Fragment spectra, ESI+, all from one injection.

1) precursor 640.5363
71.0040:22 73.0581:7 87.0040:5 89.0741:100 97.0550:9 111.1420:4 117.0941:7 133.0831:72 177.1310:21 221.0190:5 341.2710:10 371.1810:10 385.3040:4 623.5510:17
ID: Likely formula C34H70O9 ([M+NH4]+, ion C34H74NO9+). Much of the strong signal is not assigned to this ion. Retention 1179 s.

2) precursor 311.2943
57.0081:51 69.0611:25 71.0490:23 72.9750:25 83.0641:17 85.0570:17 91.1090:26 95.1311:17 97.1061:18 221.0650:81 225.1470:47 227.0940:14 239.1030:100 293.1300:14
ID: Best ion formula, uncertain: C20H39O2+. Retention 1180 s.

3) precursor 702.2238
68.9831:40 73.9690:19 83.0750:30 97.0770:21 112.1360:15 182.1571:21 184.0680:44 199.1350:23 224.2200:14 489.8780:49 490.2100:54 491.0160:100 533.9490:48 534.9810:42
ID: Best ion formula, uncertain: C30H40NO18+. Much of the strong signal is not assigned to this ion. Retention 1179 s.

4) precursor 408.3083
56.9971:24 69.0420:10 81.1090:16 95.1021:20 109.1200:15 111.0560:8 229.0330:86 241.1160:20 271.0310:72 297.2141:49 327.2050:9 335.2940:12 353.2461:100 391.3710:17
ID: Best ion formula, uncertain: C22H43NNaO4+. This ion alone may not settle the call. Much of the strong signal is not assigned to this ion. Retention 1180 s.

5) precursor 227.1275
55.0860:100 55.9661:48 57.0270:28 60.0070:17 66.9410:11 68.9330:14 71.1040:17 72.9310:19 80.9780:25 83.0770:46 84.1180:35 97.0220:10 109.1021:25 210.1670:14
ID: Ion formula C12H19O4+; adduct and structure open. This scan alone may not settle the call. Much of the strong signal is not assigned to this ion. Retention 1179 s.

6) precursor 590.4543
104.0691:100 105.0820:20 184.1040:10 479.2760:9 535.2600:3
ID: Best ion formula, uncertain: C32H65NO6P+. This scan alone may not settle the call. Retention 1178 s.

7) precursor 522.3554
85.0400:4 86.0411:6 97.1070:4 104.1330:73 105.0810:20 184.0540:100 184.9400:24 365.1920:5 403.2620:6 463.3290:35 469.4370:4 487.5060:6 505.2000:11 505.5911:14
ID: Best ion formula, uncertain: C26H53NO7P+. This scan alone may not settle the call. Much of the strong signal is not assigned to this ion. Retention 1179 s.

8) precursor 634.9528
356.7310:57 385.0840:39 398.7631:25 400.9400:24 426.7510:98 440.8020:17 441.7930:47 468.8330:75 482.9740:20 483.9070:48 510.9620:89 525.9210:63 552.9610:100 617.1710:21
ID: Likely inorganic or metal-containing ion. Estimated probability 0.65. Retention 1180 s.

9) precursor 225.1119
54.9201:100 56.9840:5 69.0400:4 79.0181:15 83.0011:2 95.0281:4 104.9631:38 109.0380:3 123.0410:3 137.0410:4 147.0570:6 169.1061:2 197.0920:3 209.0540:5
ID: Ion formula C12H17O4+; adduct and structure open. This scan alone may not settle the call. Retention 1178 s.

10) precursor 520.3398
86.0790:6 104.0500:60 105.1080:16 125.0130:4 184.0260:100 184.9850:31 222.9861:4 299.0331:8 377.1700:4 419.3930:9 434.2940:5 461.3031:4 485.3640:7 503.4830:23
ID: Best ion formula, uncertain: C26H51NO7P+. This scan alone may not settle the call. Much of the strong signal is not assigned to this ion. Retention 1179 s.

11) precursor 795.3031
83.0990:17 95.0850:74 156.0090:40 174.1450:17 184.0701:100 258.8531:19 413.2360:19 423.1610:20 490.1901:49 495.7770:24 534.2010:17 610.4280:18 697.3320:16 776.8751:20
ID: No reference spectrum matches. Formula: undetermined. Retention 1179 s.

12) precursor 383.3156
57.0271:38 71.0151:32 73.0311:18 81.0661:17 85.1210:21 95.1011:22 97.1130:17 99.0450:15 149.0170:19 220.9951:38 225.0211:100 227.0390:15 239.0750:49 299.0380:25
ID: Ion formula C23H43O4+; adduct and structure open. This scan alone may not settle the call. Much of the strong signal is not assigned to this ion. Retention 1177 s.

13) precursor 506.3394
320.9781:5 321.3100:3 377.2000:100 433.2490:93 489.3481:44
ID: Best ion formula, uncertain: C29H49NO4P+. This scan alone may not settle the call. Much of the strong signal is not assigned to this ion. Retention 1179 s.

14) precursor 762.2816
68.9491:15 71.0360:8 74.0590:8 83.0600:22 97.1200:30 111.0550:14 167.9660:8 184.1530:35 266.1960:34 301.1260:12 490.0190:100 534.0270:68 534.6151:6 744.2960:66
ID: Best ion formula, uncertain: C33H48NO19+. This ion alone may not settle the call. Much of the strong signal is not assigned to this ion. Retention 1180 s.

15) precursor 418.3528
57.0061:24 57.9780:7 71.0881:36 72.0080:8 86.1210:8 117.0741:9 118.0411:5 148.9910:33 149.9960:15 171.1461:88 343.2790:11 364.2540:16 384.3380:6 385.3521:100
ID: Best ion formula, uncertain: C23H48NO5+. This scan alone may not settle the call. Much of the strong signal is not assigned to this ion. Retention 1176 s.

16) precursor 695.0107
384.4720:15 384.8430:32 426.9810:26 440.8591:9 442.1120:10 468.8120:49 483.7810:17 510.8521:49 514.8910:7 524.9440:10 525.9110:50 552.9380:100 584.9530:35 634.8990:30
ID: Likely inorganic or metal-containing ion. Estimated probability 0.65. Retention 1179 s.

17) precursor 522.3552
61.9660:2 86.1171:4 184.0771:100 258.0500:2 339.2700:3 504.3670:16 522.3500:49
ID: Best ion formula, uncertain: C26H53NO7P+. Retention 1178 s.

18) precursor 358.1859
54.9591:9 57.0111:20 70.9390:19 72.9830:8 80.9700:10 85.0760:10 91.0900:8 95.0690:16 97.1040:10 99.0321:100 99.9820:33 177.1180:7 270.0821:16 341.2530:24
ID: Best ion formula, uncertain: C17H28NO7+. This scan alone may not settle the call. Much of the strong signal is not assigned to this ion. Retention 1180 s.

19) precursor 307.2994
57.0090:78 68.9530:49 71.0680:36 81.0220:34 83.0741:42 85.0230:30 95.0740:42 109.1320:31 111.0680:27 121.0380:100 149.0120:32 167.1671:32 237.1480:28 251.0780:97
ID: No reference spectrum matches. Formula: undetermined. Retention 1179 s.

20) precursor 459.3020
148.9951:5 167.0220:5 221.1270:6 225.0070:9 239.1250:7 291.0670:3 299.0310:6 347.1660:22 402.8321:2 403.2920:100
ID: Best ion formula, uncertain: C28H44O3P+. This scan alone may not settle the call. Much of the strong signal is not assigned to this ion. Retention 1177 s.

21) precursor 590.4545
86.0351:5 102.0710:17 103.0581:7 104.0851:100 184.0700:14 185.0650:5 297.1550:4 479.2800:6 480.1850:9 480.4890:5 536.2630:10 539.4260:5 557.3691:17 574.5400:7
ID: Best ion formula, uncertain: C32H65NO6P+. Much of the strong signal is not assigned to this ion. Retention 1180 s.

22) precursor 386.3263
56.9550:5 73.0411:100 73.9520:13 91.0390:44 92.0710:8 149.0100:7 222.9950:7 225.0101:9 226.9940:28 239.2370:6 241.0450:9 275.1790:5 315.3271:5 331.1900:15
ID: Best ion formula, uncertain: C22H44NO4+. Much of the strong signal is not assigned to this ion. Retention 1180 s.

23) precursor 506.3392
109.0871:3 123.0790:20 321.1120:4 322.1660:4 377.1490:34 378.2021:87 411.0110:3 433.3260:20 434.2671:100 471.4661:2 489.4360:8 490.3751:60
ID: Best ion formula, uncertain: C29H49NO4P+. This scan alone may not settle the call. Much of the strong signal is not assigned to this ion. Retention 1180 s.

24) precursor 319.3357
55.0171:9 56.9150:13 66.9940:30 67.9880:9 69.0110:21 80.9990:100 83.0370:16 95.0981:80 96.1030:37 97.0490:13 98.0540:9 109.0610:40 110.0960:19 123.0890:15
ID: Ion formula C23H43+; adduct and structure open. This scan alone may not settle the call. Much of the strong signal is not assigned to this ion. Retention 1179 s.

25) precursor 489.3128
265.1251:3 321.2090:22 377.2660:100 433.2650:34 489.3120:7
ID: Ion formula C29H46O4P+; adduct and structure open. This scan alone may not settle the call. Retention 1179 s.

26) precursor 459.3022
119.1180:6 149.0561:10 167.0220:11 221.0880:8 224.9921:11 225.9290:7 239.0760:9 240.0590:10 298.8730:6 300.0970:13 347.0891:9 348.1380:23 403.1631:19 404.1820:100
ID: Best ion formula, uncertain: C28H44O3P+. This scan alone may not settle the call. Much of the strong signal is not assigned to this ion. Retention 1179 s.

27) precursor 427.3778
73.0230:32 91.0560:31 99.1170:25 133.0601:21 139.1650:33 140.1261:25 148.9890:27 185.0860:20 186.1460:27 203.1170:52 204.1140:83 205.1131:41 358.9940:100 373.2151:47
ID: Ion formula C26H51O4+; adduct and structure open. This scan alone may not settle the call. Much of the strong signal is not assigned to this ion. Retention 1179 s.

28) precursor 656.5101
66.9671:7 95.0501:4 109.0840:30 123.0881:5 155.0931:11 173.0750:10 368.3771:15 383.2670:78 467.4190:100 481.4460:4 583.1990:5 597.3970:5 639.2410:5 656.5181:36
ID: Ion formula C37H70NO8+; adduct and structure open. This scan alone may not settle the call. Retention 1179 s.

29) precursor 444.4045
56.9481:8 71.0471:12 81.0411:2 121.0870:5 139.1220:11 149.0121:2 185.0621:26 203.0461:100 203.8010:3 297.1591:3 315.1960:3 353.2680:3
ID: Ion formula C26H54NO4+; adduct and structure open. This scan alone may not settle the call. Much of the strong signal is not assigned to this ion. Retention 1180 s.

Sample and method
Species: Homo sapiens
Instrument: Orbitrap Eclipse
Method: MS/MS in quadrupole linear ion trap
Material: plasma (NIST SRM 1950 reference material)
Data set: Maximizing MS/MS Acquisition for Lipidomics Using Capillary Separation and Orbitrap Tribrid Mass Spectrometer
